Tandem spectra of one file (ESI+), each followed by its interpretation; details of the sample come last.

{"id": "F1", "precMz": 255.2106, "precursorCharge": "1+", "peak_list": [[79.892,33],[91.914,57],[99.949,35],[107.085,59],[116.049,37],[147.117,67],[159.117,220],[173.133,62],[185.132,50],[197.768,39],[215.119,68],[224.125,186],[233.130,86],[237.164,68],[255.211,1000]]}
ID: Composition C19H27+; not identified further. A better scan would help confirm this. Observed at 4.7 min.

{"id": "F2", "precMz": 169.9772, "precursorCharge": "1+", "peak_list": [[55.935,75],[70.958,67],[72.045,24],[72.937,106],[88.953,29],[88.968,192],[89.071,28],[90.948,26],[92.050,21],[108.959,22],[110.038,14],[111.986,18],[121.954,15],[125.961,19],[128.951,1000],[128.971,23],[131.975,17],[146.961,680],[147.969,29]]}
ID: Likely inorganic or metal-containing ion. (p = 0.80). Observed at 4.8 min.

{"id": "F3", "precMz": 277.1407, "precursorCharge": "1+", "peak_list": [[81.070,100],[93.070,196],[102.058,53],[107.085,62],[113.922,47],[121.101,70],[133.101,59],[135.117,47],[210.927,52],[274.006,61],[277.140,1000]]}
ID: C14H22NaO4+; most likely C14H22O4 as [M+Na]+. No structure assigned. Another ion of the same compound would help confirm this. (p = 0.85). Observed at 4.8 min.
Peak assignments: 81.070 C6H9+; 93.070 C7H9+; 107.085 C8H11+; 121.101 C9H13+; 133.101 C10H13+; 135.117 C10H15+; 277.140 precursor

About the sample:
Species: Rattus norvegicus
MS platform: Q Exactive
Run details: material: cecum; extract: 50% MeOH; setting: site MI; method: C18 reverse phase, positive mode, Q Exactive
Study: CMI - SEED - Cecum Metabolomics
Repository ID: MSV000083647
